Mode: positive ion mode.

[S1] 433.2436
++++, > 70 %: 245.1380 [C12H21O5+]
+++, 30–70 %: 189.1088 227.1279 [C12H19O4+] 397.2197 [C21H33O7+] 415.2312 [C21H35O8+]
++, 10–30 %: 121.0357 123.0474 135.1137 156.0989 169.1235 [C10H17O2+] 171.1049 172.1070 197.0729 213.1905 236.1382 246.1410 247.1884 [C13H27O4+] 416.2402
+, ≤ 10 %: 125.0959 [C8H13O+] 126.0936 135.0778 176.0754 185.0447 [C8H9O5+] 259.1502 293.1430 309.1378 360.3165 415.2837
Annotation: Ion formula probably C21H37O9+. Eluted at 4.4 min.

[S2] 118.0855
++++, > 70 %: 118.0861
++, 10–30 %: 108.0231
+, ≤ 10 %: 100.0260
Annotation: Composition C5H12NO2+; not identified further. This scan alone may not settle the call. Eluted at 3.9 min.

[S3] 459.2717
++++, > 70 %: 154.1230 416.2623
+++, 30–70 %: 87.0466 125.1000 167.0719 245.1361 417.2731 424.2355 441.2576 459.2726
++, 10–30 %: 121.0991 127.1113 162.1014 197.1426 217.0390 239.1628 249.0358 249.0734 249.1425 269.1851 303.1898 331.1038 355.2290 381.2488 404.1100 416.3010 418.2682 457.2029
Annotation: Neutral losses: H2O to 441.2576, H2O + NH3 to 424.2355, HNCO to 416.2623. Eluted at 4.0 min.

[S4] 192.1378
++++, > 70 %: 192.1389 [C12H18NO+ (precursor)]
+++, 30–70 %: 119.0482 [C8H7O+]
+, ≤ 10 %: 84.0916 120.0579 133.0604 133.1017 [C10H13+] 135.0513 135.0929 141.0892 168.0832 172.9530 174.9929 176.1466
Annotation: Ion formula probably C12H18NO+. Eluted at 4.4 min.

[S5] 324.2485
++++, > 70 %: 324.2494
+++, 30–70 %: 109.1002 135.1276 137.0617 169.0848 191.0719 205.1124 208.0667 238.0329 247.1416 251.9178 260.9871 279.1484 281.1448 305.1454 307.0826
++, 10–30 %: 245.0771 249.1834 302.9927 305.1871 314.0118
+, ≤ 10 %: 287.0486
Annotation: Ion formula probably C17H35NNaO3+. This ion alone may not settle the call. Some main peaks are unassigned, so the spectrum may be mixed. Eluted at 4.7 min.

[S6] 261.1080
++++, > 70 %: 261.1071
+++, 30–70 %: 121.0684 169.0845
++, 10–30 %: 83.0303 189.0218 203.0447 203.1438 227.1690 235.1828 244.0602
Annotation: Ion formula probably C13H18NaO4+. This scan alone may not settle the call. Some main peaks are unassigned, so the spectrum may be mixed. Eluted at 4.1 min.

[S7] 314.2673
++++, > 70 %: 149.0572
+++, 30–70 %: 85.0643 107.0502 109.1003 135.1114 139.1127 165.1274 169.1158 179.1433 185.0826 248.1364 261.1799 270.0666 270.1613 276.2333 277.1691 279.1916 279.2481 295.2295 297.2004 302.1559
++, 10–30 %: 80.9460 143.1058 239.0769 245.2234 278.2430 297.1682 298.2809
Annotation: Ion formula probably C18H36NO3+. This scan alone may not settle the call. Some main peaks are unassigned, so the spectrum may be mixed. Eluted at 4.7 min.

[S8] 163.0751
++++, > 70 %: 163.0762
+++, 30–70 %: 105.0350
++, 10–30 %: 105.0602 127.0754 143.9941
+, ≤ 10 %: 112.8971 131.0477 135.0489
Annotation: Ion formula probably C10H11O2+. Eluted at 4.2 min.

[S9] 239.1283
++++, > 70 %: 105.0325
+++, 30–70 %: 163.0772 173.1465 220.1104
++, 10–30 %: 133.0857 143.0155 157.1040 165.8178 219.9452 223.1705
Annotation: Composition C13H19O4+; not identified further. This scan alone may not settle the call. Eluted at 4.1 min.

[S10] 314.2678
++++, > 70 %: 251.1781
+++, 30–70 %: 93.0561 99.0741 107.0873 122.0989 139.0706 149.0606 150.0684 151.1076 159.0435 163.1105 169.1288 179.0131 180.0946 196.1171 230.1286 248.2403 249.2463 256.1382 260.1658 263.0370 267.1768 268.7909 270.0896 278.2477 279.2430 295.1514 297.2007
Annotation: Ion formula probably C18H36NO3+. This scan alone may not settle the call. Some main peaks are unassigned, so the spectrum may be mixed. Eluted at 4.6 min.

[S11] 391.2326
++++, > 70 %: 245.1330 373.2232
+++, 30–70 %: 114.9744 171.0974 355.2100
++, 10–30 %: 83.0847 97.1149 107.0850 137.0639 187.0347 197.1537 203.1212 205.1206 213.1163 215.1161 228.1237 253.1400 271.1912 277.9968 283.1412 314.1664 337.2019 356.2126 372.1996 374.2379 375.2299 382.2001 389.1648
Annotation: Ion formula probably C20H33F2O5+. This scan alone may not settle the call. Eluted at 4.0 min.

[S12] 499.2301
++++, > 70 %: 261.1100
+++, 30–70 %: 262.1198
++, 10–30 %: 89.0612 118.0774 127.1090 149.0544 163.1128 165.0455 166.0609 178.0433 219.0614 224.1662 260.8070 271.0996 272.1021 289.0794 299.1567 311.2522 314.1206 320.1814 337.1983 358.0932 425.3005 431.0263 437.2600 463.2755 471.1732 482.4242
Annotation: Composition C26H36NaO8+; not identified further. This ion alone may not settle the call. Some main peaks are unassigned, so the spectrum may be mixed. Eluted at 4.2 min.

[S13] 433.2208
++++, > 70 %: 107.0478 [C7H7O+] 131.0485 [C9H7O+] 307.1662 [C21H23O2+] 361.1792 [C24H25O3+]
+++, 30–70 %: 87.0466 112.0518 119.0515 153.0539 [C8H9O3+] 173.0534 199.1265 281.0847 319.1686 [C22H23O2+] 349.1791 [C23H25O3+] 350.1963 362.1774 383.1512 401.1565 431.3422 433.2238 [C24H33O7+ (precursor)]
++, 10–30 %: 135.0074 172.1252 175.0349 177.1109 181.1068 [C7H17O5+] 228.1333 259.1117 297.2791 379.1957
Annotation: Ion formula probably C24H33O7+. This scan alone may not settle the call. Eluted at 3.7 min.
Structure candidates for C24H32O7 [M+H]+, most likely first: CCOC(=O)OC1(C(=O)CO)CCC2C3CCC4=CC(=O)C=CC4(C)C3C(O)CC21C: 0.18 | CCOC(=O)OCC(=O)C1(O)CCC2C3CCC4=CC(=O)C=CC4(C)C3C(O)CC21C: 0.09 | CCOC(=O)OC1(C(=O)OC)CCC2C3CCC4=CC(=O)C=CC4(C)C3C(O)CC21C: 0.03 | none of these: 0.70

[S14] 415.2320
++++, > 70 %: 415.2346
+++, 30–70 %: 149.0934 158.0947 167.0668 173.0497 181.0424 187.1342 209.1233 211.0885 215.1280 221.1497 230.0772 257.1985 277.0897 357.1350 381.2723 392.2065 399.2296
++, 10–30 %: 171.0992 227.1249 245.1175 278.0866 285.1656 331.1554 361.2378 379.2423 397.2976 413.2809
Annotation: Composition C21H35O8+; not identified further. May be an in-source fragment. Some main peaks are unassigned, so the spectrum may be mixed. Eluted at 4.4 min.

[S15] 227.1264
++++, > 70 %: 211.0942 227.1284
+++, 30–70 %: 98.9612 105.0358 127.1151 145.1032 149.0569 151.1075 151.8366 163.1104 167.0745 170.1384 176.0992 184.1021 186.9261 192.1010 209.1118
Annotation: Composition C12H19O4+; not identified further. This scan alone may not settle the call. Some main peaks are unassigned, so the spectrum may be mixed. Eluted at 3.8 min.

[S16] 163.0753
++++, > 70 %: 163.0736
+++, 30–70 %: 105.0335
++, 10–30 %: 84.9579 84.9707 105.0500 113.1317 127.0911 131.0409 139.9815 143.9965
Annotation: Ion formula probably C10H11O2+. May be an in-source fragment. Eluted at 4.2 min.

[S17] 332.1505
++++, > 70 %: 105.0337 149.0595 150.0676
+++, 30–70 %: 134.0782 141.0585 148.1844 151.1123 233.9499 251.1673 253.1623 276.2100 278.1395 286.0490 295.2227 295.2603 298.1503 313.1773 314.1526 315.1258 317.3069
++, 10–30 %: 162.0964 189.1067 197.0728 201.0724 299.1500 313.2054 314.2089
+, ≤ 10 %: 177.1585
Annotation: Ion formula probably C18H22NO5+. This scan alone may not settle the call. Some main peaks are unassigned, so the spectrum may be mixed. Eluted at 3.8 min.

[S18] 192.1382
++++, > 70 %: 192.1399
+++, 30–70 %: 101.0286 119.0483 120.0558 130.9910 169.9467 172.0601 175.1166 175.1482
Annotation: Ion formula probably C12H18NO+. Some main peaks are unassigned, so the spectrum may be mixed. Eluted at 4.4 min.

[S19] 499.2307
++++, > 70 %: 261.1107
++, 10–30 %: 117.1009 183.0999 206.1184 228.0792 233.0821 [C13H13O4+] 262.1130 304.1423 490.7470 497.3306
+, ≤ 10 %: 125.0932 [C6H14NaO+] 165.0863 175.9961 177.0923 [C11H13O2+] 193.1603 225.1525 227.1285 [C12H19O4+] 258.8620 261.1512 320.1032 329.1468 436.2422 451.2289 461.3450 463.2755 478.1983 478.4852 482.6950
Annotation: Ion formula probably C26H36NaO8+. This ion alone may not settle the call. Eluted at 4.2 min.

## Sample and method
Source: Homo sapiens
Mass spectrometer: maXis
Study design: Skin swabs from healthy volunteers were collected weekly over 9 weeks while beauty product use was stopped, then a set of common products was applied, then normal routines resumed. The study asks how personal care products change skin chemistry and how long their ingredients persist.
This injection: clinical group: healthy; material: skin swab, Foot; treatment: personal products resumed; time: week 9; method: C18 positive ESI, maXis Q-TOF
Project: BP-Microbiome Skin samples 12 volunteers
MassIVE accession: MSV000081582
